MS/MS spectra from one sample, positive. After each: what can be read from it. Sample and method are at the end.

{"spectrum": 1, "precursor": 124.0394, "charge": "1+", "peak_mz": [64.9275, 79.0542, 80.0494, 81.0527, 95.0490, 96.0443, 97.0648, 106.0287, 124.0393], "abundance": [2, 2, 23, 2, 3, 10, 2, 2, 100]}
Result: [M+H]+ of C6H5NO2, probably nicotinic acid, O=C(O)c1cccnc1. Class: Pyridines and derivatives. Confidence 0.88. Elutes at 0.4 min.
Fragment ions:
  80.0494 C5H6N+ (loss of CO2)
  96.0443 C5H6NO+ (loss of CO)
  106.0287 C6H4NO+ (loss of H2O)
  124.0393 C6H6NO2+ precursor
Structure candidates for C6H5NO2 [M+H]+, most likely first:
  88% nicotinic acid, O=C(O)c1cccnc1
  12% not listed

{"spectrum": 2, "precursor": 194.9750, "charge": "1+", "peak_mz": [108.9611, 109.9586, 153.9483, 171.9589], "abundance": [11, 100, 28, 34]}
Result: Reads as inorganic or metal-containing ion. Confidence 0.80. Elutes at 0.3 min.

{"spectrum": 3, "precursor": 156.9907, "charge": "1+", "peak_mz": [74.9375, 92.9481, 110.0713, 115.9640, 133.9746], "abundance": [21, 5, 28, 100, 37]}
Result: Reads as inorganic or metal-containing ion. Confidence 0.80. Elutes at 0.2 min.

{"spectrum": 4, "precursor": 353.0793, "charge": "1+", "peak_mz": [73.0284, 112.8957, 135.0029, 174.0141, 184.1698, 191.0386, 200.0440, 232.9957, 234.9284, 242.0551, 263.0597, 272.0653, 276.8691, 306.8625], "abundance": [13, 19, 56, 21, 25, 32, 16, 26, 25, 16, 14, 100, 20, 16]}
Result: Small ions: 73.0284 C3H5O2+. Elutes at 0.3 min.

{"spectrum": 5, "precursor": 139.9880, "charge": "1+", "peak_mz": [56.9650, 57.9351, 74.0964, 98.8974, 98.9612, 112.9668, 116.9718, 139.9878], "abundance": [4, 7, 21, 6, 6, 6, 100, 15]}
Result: Reads as inorganic or metal-containing ion. Confidence 0.80. Elutes at 0.2 min.

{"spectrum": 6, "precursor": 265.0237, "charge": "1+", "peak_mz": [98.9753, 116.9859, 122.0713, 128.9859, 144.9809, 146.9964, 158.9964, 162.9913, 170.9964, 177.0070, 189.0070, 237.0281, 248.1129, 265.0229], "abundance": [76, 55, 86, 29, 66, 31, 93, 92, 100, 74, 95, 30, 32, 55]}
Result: Reads as calcium adduct ion (CaC7H13O8+). Confidence 0.97. Elutes at 0.3 min.

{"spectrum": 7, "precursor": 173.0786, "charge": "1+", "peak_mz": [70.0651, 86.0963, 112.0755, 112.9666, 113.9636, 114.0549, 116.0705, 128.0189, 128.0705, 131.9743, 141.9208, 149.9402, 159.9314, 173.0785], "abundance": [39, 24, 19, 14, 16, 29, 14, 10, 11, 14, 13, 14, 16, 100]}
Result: Small ions: 128.0705 C6H10NO2+, 116.0705 C5H10NO2+, 114.0549 C5H8NO2+, 70.0651 C4H8N+. Elutes at 0.3 min.

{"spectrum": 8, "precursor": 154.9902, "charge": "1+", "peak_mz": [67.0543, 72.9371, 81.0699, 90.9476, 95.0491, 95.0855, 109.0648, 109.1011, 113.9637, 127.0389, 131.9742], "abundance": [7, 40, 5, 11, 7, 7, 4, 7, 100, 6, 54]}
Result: Reads as inorganic or metal-containing ion. Confidence 0.80. Elutes at 0.2 min.

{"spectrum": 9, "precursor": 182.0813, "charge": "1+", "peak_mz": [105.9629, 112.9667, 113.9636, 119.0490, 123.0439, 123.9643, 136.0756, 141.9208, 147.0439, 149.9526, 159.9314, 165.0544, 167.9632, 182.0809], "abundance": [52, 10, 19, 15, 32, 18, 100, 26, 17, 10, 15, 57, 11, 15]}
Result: Losses from the precursor: NH3 to 165.0544, H2O + NH3 to 147.0439, CH2O2 to 136.0756. Small ions: 136.0756 C8H10NO+, 123.0439 C7H7O2+. Elutes at 0.3 min.

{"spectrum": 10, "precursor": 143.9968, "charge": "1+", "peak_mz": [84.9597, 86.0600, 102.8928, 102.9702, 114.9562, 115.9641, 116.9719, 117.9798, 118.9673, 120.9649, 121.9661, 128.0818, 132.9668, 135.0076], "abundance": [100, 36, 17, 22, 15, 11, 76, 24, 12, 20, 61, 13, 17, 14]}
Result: Reads as inorganic or metal-containing ion. Confidence 0.65. Elutes at 0.2 min.

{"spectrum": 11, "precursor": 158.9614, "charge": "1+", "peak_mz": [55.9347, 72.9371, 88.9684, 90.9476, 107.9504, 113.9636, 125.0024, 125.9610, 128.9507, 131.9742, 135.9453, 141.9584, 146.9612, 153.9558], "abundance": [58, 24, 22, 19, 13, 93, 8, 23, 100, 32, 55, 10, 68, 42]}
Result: Reads as inorganic or metal-containing ion. Confidence 0.80. Elutes at 0.2 min.

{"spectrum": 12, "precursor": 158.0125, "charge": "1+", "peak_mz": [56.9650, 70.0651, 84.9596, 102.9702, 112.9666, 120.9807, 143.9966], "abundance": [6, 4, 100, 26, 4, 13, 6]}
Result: Reads as inorganic or metal-containing ion. Confidence 0.80. Elutes at 0.3 min.

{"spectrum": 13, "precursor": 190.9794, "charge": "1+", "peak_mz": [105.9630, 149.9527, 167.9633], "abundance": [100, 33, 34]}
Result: Reads as inorganic or metal-containing ion. Confidence 0.80. Elutes at 0.2 min.

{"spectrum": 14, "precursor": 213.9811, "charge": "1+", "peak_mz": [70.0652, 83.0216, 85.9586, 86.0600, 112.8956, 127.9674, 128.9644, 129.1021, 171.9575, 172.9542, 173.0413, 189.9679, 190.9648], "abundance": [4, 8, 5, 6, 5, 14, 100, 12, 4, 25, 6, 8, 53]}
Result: Reads as inorganic or metal-containing ion. Confidence 0.80. Elutes at 0.3 min.

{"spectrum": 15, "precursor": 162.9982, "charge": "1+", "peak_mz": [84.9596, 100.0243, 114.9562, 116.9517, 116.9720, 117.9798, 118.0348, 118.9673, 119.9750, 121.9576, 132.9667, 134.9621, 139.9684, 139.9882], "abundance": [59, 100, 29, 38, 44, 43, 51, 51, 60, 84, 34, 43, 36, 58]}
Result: Reads as inorganic or metal-containing ion. Confidence 0.65. Elutes at 0.2 min.

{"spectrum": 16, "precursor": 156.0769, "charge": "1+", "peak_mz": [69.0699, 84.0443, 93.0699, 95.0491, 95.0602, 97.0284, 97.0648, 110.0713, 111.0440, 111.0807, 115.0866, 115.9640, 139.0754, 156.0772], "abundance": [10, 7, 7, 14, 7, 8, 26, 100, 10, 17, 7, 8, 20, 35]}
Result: [M+H]+ of C6H9N3O2; a weak lead is histidine, NC(Cc1c[nH]cn1)C(=O)O or something close to it. Confidence 0.65. Elutes at 0.4 min.
Fragment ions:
  69.0699 C5H9+ (loss of CHN3O2)
  84.0443 C4H6NO+ (loss of C2H4N2O)
  95.0602 C5H7N2+ (loss of CH3NO2)
  97.0284 C5H5O2+ (loss of CH5N3)
  110.0713 C5H8N3+ (loss of CH2O2)
  156.0772 C6H10N3O2+ precursor
Structure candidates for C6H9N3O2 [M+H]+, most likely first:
  26% histidine, NC(Cc1c[nH]cn1)C(=O)O
  74% not listed

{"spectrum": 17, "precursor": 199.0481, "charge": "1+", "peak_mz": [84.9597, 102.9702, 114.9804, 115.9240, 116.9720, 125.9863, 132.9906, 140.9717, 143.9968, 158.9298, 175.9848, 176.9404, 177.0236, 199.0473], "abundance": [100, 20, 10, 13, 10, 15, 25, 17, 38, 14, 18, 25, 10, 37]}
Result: Reads as calcium adduct ion (CaC3H12N4O2Na+). Confidence 0.63. Elutes at 0.3 min.

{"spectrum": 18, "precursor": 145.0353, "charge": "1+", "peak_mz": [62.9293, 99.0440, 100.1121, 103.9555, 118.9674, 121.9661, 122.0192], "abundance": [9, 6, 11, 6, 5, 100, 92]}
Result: Small ions: 99.0440 C5H7O2+. Elutes at 0.2 min.

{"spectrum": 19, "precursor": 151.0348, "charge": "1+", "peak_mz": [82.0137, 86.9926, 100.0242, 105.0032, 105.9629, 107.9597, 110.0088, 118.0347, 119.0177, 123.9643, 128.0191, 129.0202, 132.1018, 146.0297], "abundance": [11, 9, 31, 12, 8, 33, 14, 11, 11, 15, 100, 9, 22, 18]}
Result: Reads as magnesium adduct ion (MgC5H7N2O2+). Confidence 0.79. Elutes at 0.3 min.

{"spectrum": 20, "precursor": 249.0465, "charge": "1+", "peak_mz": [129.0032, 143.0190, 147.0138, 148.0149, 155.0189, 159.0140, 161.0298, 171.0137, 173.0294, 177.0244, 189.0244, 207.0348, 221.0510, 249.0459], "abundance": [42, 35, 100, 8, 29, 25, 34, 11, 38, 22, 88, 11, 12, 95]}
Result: Losses from the precursor: CO to 221.0510, C2H2O to 207.0348, C2H4O2 to 189.0244. Elutes at 0.3 min.

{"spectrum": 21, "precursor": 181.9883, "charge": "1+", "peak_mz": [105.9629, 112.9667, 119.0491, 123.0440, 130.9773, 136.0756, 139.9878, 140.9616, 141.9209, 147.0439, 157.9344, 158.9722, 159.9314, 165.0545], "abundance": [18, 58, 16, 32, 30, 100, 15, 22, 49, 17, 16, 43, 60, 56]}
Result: Reads as inorganic or metal-containing ion. Confidence 0.80. Elutes at 0.3 min.

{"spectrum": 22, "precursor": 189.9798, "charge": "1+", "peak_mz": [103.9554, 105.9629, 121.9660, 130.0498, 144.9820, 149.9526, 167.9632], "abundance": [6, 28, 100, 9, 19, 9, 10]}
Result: Reads as inorganic or metal-containing ion. Confidence 0.80. Elutes at 0.4 min.

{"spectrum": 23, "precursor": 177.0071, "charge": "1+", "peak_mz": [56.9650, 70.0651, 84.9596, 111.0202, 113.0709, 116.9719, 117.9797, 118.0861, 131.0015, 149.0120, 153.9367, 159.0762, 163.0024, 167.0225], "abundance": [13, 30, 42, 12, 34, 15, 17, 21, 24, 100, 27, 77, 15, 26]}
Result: Reads as metal adduct ion. Confidence 0.65. Elutes at 0.3 min.

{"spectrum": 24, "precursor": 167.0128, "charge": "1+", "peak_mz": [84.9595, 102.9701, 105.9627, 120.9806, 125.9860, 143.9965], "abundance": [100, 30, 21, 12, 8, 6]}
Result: Reads as inorganic or metal-containing ion. Confidence 0.80. Elutes at 0.2 min.

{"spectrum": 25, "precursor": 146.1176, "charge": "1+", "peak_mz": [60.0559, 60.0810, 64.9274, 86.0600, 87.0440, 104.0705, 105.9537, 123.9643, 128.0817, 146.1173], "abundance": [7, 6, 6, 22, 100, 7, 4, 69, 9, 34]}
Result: Ion formula C7H16NO2+; adduct and structure open. This scan alone may not settle the call. Confidence 0.98. Elutes at 0.3 min.
Fragment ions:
  60.0810 C3H10N+ (loss of C4H6O2)
  86.0600 C4H8NO+ (loss of C3H8O)
  87.0440 C4H7O2+ (loss of C3H9N)
  104.0705 C4H10NO2+ (loss of C3H6)
  146.1173 C7H16NO2+ precursor

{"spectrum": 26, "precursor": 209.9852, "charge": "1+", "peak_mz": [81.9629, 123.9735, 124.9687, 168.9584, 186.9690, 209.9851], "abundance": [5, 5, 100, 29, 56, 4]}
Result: Reads as inorganic or metal-containing ion. Confidence 0.80. Elutes at 0.3 min.

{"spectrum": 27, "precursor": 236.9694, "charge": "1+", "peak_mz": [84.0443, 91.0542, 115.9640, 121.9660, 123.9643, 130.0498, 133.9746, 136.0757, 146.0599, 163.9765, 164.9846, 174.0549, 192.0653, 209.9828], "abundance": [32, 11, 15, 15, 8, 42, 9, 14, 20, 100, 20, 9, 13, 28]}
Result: Reads as iron adduct ion (FeC5H9O7+). Confidence 0.73. Elutes at 0.4 min.

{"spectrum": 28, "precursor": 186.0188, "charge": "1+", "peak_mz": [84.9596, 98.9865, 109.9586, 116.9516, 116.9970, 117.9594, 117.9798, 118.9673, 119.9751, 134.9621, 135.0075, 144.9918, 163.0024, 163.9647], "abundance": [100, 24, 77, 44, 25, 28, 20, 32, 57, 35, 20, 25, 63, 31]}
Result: Reads as inorganic or metal-containing ion. Confidence 0.80. Elutes at 0.3 min.

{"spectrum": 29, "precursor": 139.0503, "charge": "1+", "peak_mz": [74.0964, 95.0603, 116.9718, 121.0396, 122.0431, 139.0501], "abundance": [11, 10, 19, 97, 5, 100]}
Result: [M+H]+ of C6H6N2O2, probably Urocanic acid, O=C(O)C=Cc1cnc[nH]1. Class: Azoles. Confidence 0.90. Elutes at 0.3 min.
Fragment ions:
  95.0603 C5H7N2+ (loss of CO2)
  121.0396 C6H5N2O+ (loss of H2O)
  139.0501 C6H7N2O2+ precursor
Structure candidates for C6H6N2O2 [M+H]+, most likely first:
  90% Urocanic acid, O=C(O)C=Cc1cnc[nH]1
  4% 2-(1H-pyrimidin-6-ylidene)acetic acid, O=C(O)C=C1C=CN=CN1
  6% not listed

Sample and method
Source given for the study: built environment
Mass spectrometer: Q Exactive
Method: C18 positive ESI Q Exactive Plus
Surface location: building_door_handle
Setting: teaching building
Material: metal surface swab
Extract: 50% ethanol
Project: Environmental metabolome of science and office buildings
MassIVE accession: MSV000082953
